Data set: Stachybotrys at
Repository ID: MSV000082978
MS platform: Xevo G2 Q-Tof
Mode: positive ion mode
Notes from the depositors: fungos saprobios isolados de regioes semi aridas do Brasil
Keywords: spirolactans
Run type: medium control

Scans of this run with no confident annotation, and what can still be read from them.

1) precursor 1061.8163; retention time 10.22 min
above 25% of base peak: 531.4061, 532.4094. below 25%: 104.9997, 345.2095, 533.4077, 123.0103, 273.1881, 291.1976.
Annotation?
Ion formula probably C60H117O10S2+. Some main peaks are unassigned, so the spectrum may be mixed.

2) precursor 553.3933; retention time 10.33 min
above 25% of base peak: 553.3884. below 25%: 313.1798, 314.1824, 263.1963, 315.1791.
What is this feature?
Ion C30H58NaO5S+, likely [M+Na]+ of C30H58O5S; structure open.
Structure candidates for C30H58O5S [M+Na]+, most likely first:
  Didodecyl 3,3'-sulphinylbispropionate, CCCCCCCCCCCCOC(=O)CC[S+]([O-])CCC(=O)OCCCCCCCCCCCC (0.37)
  none of these (0.63)
Peak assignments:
  263.1963: C15H28NaO2+
  553.3884: C30H58NaO5S+ (precursor)

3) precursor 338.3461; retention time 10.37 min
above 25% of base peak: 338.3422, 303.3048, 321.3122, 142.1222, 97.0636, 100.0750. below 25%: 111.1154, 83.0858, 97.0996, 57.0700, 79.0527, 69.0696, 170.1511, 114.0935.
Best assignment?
Ion formula probably C22H44NO+.
Peak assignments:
  57.0700: C4H9+
  69.0696: C5H9+
  83.0858: C6H11+
  97.0636: C6H9O+
  100.0750: C5H10NO+
  111.1154: C8H15+
  142.1222: C8H16NO+
  303.3048: C22H39+
  321.3122: C22H41O+
  338.3422: C22H44NO+ (precursor)

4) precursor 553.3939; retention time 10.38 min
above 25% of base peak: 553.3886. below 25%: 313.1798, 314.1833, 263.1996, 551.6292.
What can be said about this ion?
Ion C30H58NaO5S+, likely [M+Na]+ of C30H58O5S; structure open.
Structure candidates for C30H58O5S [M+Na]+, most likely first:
  Didodecyl 3,3'-sulphinylbispropionate, CCCCCCCCCCCCOC(=O)CC[S+]([O-])CCC(=O)OCCCCCCCCCCCC (0.37)
  none of these (0.63)
Peak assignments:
  263.1996: C17H27O2+
  553.3886: C30H58NaO5S+ (precursor)

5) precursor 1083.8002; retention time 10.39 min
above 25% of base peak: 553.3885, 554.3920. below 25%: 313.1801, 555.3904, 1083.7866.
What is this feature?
Ion formula C60H116NaO10S2+; adduct and structure open. This ion alone may not settle the call. Some main peaks are unassigned, so the spectrum may be mixed.

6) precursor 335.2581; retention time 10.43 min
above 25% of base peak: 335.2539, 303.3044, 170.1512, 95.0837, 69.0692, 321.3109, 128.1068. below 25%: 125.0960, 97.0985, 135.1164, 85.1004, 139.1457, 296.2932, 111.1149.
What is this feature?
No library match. No formula scored well. By mass alone: 135.1164 C10H15+, 125.0960 C8H13O+, 85.1004 C6H13+, 69.0692 C5H9+.

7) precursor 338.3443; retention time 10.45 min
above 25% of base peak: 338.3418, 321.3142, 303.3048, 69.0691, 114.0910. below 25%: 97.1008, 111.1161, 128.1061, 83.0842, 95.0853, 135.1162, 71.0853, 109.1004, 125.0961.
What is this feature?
Probably FA 22:1 amide, C22H43NO, as [M+H]+.
Peak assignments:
  69.0691: C5H9+
  71.0853: C5H11+
  83.0842: C6H11+
  95.0853: C7H11+
  97.1008: C7H13+
  109.1004: C8H13+
  111.1161: C8H15+
  114.0910: C6H12NO+
  125.0961: C8H13O+
  128.1061: C7H14NO+
  135.1162: C10H15+
  303.3048: C22H39+
  321.3142: C22H41O+
  338.3418: C22H44NO+ (precursor)

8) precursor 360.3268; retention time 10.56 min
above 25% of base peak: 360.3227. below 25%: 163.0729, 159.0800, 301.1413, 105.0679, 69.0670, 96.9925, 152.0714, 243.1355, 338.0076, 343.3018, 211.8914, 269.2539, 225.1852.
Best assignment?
Ion formula C22H43NNaO+; adduct and structure open. This ion alone may not settle the call.

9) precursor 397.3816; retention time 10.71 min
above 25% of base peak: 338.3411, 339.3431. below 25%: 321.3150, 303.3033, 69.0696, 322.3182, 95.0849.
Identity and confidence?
Ion C24H49N2O2+, likely [M+H]+ of C24H48N2O2; structure open.
Peak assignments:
  69.0696: C5H9+
  95.0849: C7H11+
  303.3033: C22H39+
  321.3150: C22H41O+
  338.3411: C22H44NO+

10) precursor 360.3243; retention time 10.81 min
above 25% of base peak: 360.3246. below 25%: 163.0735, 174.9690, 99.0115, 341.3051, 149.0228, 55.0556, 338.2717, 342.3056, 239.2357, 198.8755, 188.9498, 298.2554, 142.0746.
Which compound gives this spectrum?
Ion formula probably C22H43NNaO+. This ion alone may not settle the call.

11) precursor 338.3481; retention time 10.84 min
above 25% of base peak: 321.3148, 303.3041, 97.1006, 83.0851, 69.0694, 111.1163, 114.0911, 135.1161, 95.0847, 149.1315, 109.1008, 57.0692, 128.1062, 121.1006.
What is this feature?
A weak lead: FA 22:1 amide, C22H43NO, [M+H]+.
Peak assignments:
  57.0692: C4H9+
  69.0694: C5H9+
  83.0851: C6H11+
  95.0847: C7H11+
  97.1006: C7H13+
  109.1008: C8H13+
  111.1163: C8H15+
  114.0911: C6H12NO+
  121.1006: C9H13+
  128.1062: C7H14NO+
  135.1161: C10H15+
  149.1315: C11H17+
  303.3041: C22H39+
  321.3148: C22H41O+

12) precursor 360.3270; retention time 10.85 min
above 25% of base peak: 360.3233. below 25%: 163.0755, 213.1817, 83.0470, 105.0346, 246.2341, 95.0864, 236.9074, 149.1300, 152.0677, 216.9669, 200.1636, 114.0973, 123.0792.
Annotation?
Ion formula C22H43NNaO+; adduct and structure open. This ion alone may not settle the call.

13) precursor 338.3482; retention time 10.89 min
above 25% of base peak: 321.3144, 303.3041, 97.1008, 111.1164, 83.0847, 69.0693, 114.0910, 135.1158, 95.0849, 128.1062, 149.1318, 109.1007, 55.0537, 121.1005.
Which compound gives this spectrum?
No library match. No formula scored well. By mass alone: 135.1158 C10H15+, 121.1005 C9H13+, 111.1164 C8H15+, 109.1007 C8H13+, 97.1008 C7H13+, 95.0849 C7H11+, 83.0847 C6H11+, 69.0693 C5H9+, 55.0537 C4H7+.

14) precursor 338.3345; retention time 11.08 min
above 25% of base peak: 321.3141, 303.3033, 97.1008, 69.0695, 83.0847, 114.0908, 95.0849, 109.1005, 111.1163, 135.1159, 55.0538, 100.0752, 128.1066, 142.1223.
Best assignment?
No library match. No formula scored well. By mass alone: 135.1159 C10H15+, 111.1163 C8H15+, 109.1005 C8H13+, 97.1008 C7H13+, 95.0849 C7H11+, 83.0847 C6H11+, 69.0695 C5H9+, 55.0538 C4H7+.

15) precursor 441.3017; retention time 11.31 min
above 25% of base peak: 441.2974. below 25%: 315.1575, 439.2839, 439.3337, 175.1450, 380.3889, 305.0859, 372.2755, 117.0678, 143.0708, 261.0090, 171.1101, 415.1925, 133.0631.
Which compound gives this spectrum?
Ion formula probably C26H42NaO4+. This ion alone may not settle the call.

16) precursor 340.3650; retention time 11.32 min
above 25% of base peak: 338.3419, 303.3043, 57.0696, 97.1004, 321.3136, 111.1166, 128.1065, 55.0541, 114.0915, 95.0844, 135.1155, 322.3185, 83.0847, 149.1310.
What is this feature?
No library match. No formula scored well. By mass alone: 114.0915 C6H12NO+, 111.1166 C8H15+, 97.1004 C7H13+, 83.0847 C6H11+, 57.0696 C4H9+, 55.0541 C4H7+.

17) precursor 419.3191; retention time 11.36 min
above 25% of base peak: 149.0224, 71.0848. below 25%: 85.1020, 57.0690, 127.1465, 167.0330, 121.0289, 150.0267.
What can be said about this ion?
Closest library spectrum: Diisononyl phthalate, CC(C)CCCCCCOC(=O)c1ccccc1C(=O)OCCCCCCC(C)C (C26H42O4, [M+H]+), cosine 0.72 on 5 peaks; too weak to name it. Ranked ion formulas (unconfirmed): C26H43O4+, score 0.71. If right, neutral C26H42O4, [M+H]+. If C26H43O4+: peaks explained: 167.0330 C8H7O4+, 149.0224 C8H5O3+, 121.0289 C7H5O2+, 71.0848 C5H11+, 57.0690 C4H9+.

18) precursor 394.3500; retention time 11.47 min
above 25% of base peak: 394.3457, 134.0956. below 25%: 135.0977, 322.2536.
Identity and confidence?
Tentatively DODPA, CC(C)(C)CC(C)(C)c1ccc(Nc2ccc(C(C)(C)CC(C)(C)C)cc2)cc1 (C28H43N, [M+H]+).
Structure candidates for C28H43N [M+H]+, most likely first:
  DODPA, CC(C)(C)CC(C)(C)c1ccc(Nc2ccc(C(C)(C)CC(C)(C)C)cc2)cc1 (0.70)
  CCCCCC(C)(C)c1ccc(Nc2ccc(C(C)(C)CCCCC)cc2)cc1 (0.12)
  CCC(C)(C)C(C)(C)c1ccc(Nc2ccc(C(C)(C)C(C)(C)CC)cc2)cc1 (0.04)
  none of these (0.14)
Peak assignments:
  134.0956: C9H12N+
  322.2536: C23H32N+
  394.3457: C28H44N+ (precursor)

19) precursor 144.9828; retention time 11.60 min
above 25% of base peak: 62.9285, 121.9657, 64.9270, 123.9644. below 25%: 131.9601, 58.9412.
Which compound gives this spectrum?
Reads as inorganic or metal-containing ion.

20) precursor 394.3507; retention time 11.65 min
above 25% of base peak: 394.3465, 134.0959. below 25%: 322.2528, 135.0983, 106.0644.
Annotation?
Likely DODPA, CC(C)(C)CC(C)(C)c1ccc(Nc2ccc(C(C)(C)CC(C)(C)C)cc2)cc1 (C28H43N, [M+H]+). Likely class: Benzene and substituted derivatives.
Structure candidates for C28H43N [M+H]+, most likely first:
  DODPA, CC(C)(C)CC(C)(C)c1ccc(Nc2ccc(C(C)(C)CC(C)(C)C)cc2)cc1 (0.70)
  CCCCCC(C)(C)c1ccc(Nc2ccc(C(C)(C)CCCCC)cc2)cc1 (0.12)
  CCC(C)(C)C(C)(C)c1ccc(Nc2ccc(C(C)(C)C(C)(C)CC)cc2)cc1 (0.04)
  none of these (0.14)
Peak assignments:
  106.0644: C7H8N+
  134.0959: C9H12N+
  322.2528: C23H32N+ (*C(C)(C)c1ccc(Nc2ccc(C(C)(C)CC(C)(C)C)cc2)cc1)
  394.3465: C28H44N+ (precursor)

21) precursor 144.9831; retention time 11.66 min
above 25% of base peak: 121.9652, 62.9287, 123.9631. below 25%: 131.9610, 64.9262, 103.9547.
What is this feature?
Reads as inorganic or metal-containing ion.

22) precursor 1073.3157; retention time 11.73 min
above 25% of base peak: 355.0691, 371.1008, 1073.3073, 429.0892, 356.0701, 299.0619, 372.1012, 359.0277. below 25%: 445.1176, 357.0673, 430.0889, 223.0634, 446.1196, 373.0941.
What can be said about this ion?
Reads as siloxane background ion.

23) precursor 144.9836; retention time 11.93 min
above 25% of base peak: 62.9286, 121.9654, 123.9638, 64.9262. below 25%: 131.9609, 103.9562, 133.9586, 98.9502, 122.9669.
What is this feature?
Reads as inorganic or metal-containing ion.

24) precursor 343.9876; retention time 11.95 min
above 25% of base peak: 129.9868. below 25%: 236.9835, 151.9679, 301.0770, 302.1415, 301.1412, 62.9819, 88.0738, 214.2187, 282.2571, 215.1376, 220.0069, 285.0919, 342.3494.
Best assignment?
Reads as inorganic or metal-containing ion. A better scan would help confirm this.
